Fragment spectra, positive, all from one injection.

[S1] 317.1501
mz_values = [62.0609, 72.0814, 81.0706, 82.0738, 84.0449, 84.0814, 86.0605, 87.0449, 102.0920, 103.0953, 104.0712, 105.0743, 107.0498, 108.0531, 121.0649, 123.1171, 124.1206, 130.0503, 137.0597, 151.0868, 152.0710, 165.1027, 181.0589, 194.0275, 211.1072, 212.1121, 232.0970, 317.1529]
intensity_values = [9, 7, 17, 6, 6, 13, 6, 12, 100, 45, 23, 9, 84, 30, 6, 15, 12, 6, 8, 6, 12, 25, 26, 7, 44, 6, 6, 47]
label = ["C2H8NO+", "C4H10N+", "C6H9+", "", "C4H6NO+", "C5H10N+", "C4H8NO+", "C4H7O2+", "C5H12NO+", "", "C4H10NO2+", "", "C7H7O+", "", "C8H9O+", "C9H15+", "", "C5H8NO3+", "C8H9O2+", "C8H11N2O+", "C8H10NO2+", "C9H13N2O+", "", "", "", "", "C13H14NO3+", "precursor"]
Ion formula probably C17H21N2O4+. This ion alone may not settle the call. Confidence 0.64. Eluted at 6.2 min.

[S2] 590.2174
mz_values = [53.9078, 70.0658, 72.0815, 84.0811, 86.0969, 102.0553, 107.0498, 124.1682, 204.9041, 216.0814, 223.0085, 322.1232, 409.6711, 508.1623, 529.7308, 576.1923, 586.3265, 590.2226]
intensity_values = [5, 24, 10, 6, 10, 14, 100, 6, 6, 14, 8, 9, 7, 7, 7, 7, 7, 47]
Small ions: 107.0498 C7H7O+, 102.0553 C4H8NO2+, 86.0969 C5H12N+, 84.0811 C5H10N+, 72.0815 C4H10N+, 70.0658 C4H8N+. Possible markers: 70.0658 (proline immonium). Formula candidates: C28H36N3O9S+, score 0.20. Eluted at 6.2 min.

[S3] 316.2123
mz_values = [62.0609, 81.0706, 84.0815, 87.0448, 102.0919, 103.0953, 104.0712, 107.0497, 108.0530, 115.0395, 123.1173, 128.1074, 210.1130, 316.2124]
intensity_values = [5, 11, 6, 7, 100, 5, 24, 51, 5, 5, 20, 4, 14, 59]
label = ["C2H8NO+", "C6H9+", "C5H10N+", "C4H7O2+", "C5H12NO+", "", "C4H10NO2+", "C7H7O+", "", "C5H7O3+", "C9H15+", "C7H14NO+", "", "precursor"]
Ion C16H30NO5+, likely [M+H]+ of C16H29NO5; structure open. Confidence 0.88. Eluted at 6.2 min.
Possible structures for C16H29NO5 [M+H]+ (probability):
  COC(=O)CCC(=O)OCCN1C(C)(C)CC(O)CC1(C)C 0.38
  other 0.62

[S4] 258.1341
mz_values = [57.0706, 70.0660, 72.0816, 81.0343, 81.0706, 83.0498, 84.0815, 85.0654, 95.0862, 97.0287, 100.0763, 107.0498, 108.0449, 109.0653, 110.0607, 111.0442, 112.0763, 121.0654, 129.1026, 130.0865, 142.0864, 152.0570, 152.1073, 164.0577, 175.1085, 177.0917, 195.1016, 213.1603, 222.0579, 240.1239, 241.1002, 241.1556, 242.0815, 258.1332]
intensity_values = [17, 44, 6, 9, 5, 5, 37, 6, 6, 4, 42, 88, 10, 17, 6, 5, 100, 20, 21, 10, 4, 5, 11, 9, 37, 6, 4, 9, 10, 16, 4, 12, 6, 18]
label = ["C4H9+", "C4H8N+", "C4H10N+", "C5H5O+", "C6H9+", "C5H7O+", "C5H10N+", "C5H9O+", "C7H11+", "C5H5O2+", "C5H10NO+", "C7H7O+", "C6H6NO+", "C7H9O+", "C6H8NO+", "C6H7O2+", "C6H10NO+", "C8H9O+", "", "C6H12NO2+", "C7H12NO2+", "C4H10NO5+", "C9H14NO+", "", "", "C11H13O2+", "C11H15O3+", "", "", "C12H18NO4+", "", "", "", "precursor"]
Ion formula probably C12H20NO5+. This ion alone may not settle the call. Confidence 0.56. Eluted at 6.2 min.

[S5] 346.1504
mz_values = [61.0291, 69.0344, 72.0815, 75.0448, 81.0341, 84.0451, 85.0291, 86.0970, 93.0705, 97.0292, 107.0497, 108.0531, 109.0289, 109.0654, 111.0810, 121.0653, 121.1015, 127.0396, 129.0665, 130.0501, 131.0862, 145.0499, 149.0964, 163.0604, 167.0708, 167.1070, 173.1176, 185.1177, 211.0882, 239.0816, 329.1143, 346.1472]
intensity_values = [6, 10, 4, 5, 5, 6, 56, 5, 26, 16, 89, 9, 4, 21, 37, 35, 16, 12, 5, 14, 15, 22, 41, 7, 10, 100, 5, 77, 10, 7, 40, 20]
label = ["C2H5O2+", "C4H5O+", "", "C3H7O2+", "C5H5O+", "", "C4H5O2+", "", "C7H9+", "C5H5O2+", "C7H7O+", "", "C6H5O2+", "C7H9O+", "C7H11O+", "C8H9O+", "C9H13+", "C6H7O3+", "", "", "C10H11+", "C6H9O4+", "C10H13O+", "C6H11O5+", "C9H11O3+", "C10H15O2+", "C9H17O3+", "C10H17O3+", "", "", "", "precursor"]
Ion C15H24NO8+, likely [M+NH4]+ of C15H20O8; structure open. Confidence 0.85. Eluted at 6.3 min.
Possible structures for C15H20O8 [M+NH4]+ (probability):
  COC(=O)Cc1ccc(OC2OC(CO)C(O)C(O)C2O)cc1 0.10
  other 0.90

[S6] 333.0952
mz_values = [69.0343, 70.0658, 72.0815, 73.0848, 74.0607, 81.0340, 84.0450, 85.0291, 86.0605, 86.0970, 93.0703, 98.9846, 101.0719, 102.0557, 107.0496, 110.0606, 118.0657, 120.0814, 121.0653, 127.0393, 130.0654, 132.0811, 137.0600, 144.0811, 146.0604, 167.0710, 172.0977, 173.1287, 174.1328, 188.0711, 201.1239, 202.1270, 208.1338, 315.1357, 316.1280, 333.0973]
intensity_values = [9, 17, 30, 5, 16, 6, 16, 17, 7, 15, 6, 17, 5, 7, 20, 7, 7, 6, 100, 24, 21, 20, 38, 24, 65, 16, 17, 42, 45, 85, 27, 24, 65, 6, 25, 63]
Small ions: 172.0977 C8H14NO3+, 167.0710 C9H11O3+, 146.0604 C9H8NO+, 144.0811 C10H10N+, 132.0811 C9H10N+, 130.0654 C9H8N+, 127.0393 C6H7O3+, 121.0653 C8H9O+, 120.0814 C8H10N+, 118.0657 C8H8N+, 110.0606 C6H8NO+, 107.0496 C7H7O+, 102.0557 C4H8NO2+, 101.0719 C4H9N2O+, 93.0703 C7H9+, 86.0970 C5H12N+, 86.0605 C4H8NO+, 85.0291 C4H5O2+, 84.0450 C4H6NO+, 81.0340 C5H5O+, 74.0607 C3H8NO+, 72.0815 C4H10N+, 70.0658 C4H8N+, 69.0343 C4H5O+. Possible markers: 130.0654 (indole methylene), 86.0970 (leucine or isoleucine immonium), 84.0450 (glutamate or glutamine fragment). Eluted at 6.3 min.

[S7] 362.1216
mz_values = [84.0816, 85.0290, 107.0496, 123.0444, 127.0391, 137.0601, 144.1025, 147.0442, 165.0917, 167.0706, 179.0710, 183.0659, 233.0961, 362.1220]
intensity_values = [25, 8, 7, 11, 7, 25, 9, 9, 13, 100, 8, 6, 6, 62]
label = ["C5H10N+", "C4H5O2+", "C7H7O+", "C7H7O2+", "C6H7O3+", "C8H9O2+", "C7H14NO2+", "C9H7O2+", "C10H13O2+", "C9H11O3+", "C10H11O3+", "C9H11O4+", "", "precursor"]
Ion formula probably C13H25KNO8+. This ion alone may not settle the call. Confidence 0.63. Eluted at 6.3 min.

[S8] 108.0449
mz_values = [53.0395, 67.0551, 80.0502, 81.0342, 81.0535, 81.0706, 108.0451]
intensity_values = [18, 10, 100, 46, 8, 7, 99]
Precursor loses HCN to 81.0342, CO to 80.0502. Small ions: 81.0342 C5H5O+, 80.0502 C5H6N+. Eluted at 6.3 min.

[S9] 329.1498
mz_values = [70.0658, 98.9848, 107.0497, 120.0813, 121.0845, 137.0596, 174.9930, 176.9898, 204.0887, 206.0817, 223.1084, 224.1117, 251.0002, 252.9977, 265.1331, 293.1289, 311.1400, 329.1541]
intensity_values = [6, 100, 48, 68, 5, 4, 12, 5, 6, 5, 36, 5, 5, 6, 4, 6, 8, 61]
Small ions: 120.0813 C8H10N+, 107.0497 C7H7O+, 70.0658 C4H8N+. Possible markers: 120.0813 (phenylalanine immonium). Eluted at 6.4 min.

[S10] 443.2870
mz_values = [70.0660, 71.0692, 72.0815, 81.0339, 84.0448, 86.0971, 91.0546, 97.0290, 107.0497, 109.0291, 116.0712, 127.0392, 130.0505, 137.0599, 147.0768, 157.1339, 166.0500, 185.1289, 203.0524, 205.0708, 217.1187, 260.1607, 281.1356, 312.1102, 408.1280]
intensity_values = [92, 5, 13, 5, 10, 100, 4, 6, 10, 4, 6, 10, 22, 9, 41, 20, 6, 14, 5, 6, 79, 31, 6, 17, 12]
label = ["C4H8N+", "", "C4H10N+", "C5H5O+", "C4H6NO+", "C5H12N+", "C7H7+", "C5H5O2+", "C7H7O+", "C6H5O2+", "C5H10NO2+", "C6H7O3+", "C5H8NO3+", "C8H9O2+", "C5H11N2O3+", "C8H17N2O+", "C8H8NO3+", "C9H17N2O2+", "", "C8H13O6+", "C9H17N2O4+", "", "", "", ""]
[M+H]+ of C21H38N4O6; a weak lead is CCC(C)C(N)C(=O)NC(C(=O)N1CCCC1C(=O)NC(CC(C)C)C(=O)O)C(C)O or something close to it. Confidence 0.51. Eluted at 6.4 min.

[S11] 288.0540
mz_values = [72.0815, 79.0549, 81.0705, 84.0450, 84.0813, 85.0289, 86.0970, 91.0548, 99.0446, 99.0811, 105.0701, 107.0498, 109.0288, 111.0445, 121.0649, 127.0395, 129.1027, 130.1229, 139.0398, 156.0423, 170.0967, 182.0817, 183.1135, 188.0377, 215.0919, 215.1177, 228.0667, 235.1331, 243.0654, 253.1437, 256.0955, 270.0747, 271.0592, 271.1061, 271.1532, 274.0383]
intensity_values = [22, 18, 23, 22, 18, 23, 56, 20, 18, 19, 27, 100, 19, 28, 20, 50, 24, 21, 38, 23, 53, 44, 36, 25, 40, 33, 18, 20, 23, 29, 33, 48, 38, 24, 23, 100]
Small ions: 139.0398 C7H7O3+, 127.0395 C6H7O3+, 121.0649 C8H9O+, 111.0445 C6H7O2+, 109.0288 C6H5O2+, 107.0498 C7H7O+, 105.0701 C8H9+, 99.0811 C6H11O+, 99.0446 C5H7O2+, 91.0548 C7H7+, 86.0970 C5H12N+, 85.0289 C4H5O2+, 84.0813 C5H10N+, 84.0450 C4H6NO+, 81.0705 C6H9+, 79.0549 C6H7+, 72.0815 C4H10N+. Possible markers: 91.0548 (benzyl or tropylium), 86.0970 (leucine or isoleucine immonium), 84.0813 (lysine or pipecolate immonium). Eluted at 6.5 min.

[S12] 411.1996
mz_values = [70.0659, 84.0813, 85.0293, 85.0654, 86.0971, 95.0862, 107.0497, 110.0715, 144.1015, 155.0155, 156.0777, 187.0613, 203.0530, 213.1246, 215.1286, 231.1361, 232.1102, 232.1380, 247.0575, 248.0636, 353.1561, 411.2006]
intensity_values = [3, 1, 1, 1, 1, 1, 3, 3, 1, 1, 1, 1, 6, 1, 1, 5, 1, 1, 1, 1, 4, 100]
Precursor loses C6H12O6 to 231.1361. Small ions: 156.0777 C6H10N3O2+, 110.0715 C5H8N3+, 107.0497 C7H7O+, 95.0862 C7H11+, 86.0971 C5H12N+, 85.0654 C5H9O+, 84.0813 C5H10N+, 70.0659 C4H8N+. Possible markers: 110.0715 (histidine immonium), 84.0813 (lysine or pipecolate immonium), 70.0659 (proline immonium). Eluted at 6.6 min.

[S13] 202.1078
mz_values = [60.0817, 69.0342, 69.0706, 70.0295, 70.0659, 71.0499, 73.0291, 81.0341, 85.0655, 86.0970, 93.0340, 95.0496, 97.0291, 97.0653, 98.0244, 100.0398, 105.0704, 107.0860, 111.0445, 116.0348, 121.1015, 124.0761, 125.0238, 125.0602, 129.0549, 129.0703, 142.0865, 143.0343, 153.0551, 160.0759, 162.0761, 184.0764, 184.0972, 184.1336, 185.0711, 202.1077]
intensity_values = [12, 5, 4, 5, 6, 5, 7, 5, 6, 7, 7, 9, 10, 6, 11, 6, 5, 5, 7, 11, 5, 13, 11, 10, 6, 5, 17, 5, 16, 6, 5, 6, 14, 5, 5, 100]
Precursor loses H2O to 184.0972, C2H4O2 to 142.0865, C3H9NO2 to 111.0445, C5H8O4 to 70.0659. Small ions: 143.0343 C6H7O4+, 129.0549 C6H9O3+, 125.0602 C7H9O2+, 124.0761 C7H10NO+, 116.0348 C4H6NO3+, 111.0445 C6H7O2+, 100.0398 C4H6NO2+, 98.0244 C4H4NO2+, 97.0653 C6H9O+, 97.0291 C5H5O2+, 95.0496 C6H7O+, 86.0970 C5H12N+, 85.0655 C5H9O+, 81.0341 C5H5O+, 73.0291 C3H5O2+, 71.0499 C4H7O+, 70.0659 C4H8N+, 70.0295 C3H4NO+, 69.0706 C5H9+, 69.0342 C4H5O+. Possible markers: 86.0970 (leucine or isoleucine immonium), 70.0659 (proline immonium). Eluted at 6.6 min.

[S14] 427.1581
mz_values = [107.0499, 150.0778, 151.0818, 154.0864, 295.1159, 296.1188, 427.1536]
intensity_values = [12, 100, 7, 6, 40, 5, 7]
label = ["C7H7O+", "C6H8N5+", "", "C8H12NO2+", "C11H15N6O4+", "", ""]
Ion C16H23N6O8+, likely [M+H]+ of C16H22N6O8; structure open. Likely class: Purine nucleosides. Confidence 0.84. Eluted at 6.6 min.
Possible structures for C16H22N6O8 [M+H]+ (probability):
  CC(O)C(NC(=O)N(C)c1ncnc2c1ncn2C1OC(CO)C(O)C1O)C(=O)O 0.51
  CN(C(=O)NC1OCC(O)C1O)c1ncnc2c1ncn2C1OC(CO)C(O)C1O 0.03
  other 0.46

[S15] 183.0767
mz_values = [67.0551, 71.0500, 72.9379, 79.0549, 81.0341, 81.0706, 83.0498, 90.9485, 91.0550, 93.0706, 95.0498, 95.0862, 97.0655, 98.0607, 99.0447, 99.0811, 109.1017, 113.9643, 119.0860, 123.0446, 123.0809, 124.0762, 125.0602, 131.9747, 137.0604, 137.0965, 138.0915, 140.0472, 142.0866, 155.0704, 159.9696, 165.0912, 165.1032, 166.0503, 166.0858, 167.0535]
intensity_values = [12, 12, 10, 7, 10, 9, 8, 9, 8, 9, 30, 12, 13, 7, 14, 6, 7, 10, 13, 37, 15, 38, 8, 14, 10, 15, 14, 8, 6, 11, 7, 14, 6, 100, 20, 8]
label = ["C5H7+", "C4H7O+", "", "C6H7+", "C5H5O+", "C6H9+", "C5H7O+", "", "C7H7+", "C7H9+", "C6H7O+", "C7H11+", "C6H9O+", "C5H8NO+", "C5H7O2+", "C6H11O+", "", "", "", "C7H7O2+", "", "C7H10NO+", "C7H9O2+", "", "", "", "", "", "", "", "", "", "", "C8H8NO3+", "", ""]
Ion formula probably C8H11N2O3+. Confidence 0.84. Eluted at 6.6 min.

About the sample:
Organism: Cyrtopodium glutiniferum
MS platform: Q Exactive Plus
Preparation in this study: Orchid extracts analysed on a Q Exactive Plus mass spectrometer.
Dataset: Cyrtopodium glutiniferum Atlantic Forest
